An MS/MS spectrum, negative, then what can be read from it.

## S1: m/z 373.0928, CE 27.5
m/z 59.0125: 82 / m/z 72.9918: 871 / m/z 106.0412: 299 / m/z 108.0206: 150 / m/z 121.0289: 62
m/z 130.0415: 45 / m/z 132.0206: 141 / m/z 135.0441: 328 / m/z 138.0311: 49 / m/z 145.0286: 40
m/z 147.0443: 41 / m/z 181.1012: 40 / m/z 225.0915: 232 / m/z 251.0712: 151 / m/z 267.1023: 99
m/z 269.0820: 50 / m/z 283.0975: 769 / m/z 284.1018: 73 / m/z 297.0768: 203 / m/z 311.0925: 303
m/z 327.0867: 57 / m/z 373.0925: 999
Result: Peaks explained: 311.0925 C18H15O5-, 297.0768 C17H13O5-, 283.0975 C17H15O4-, 267.1023 C17H15O3-, 251.0712 C16H11O3-, 225.0915 C15H13O2-. The ion is C19H17O8-.

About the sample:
Source given for the study: Cheniella glauca
MS platform: Q Exactive
Study: Reference metabolome of Cheniella glauca, several tissues, redundant spectra removed
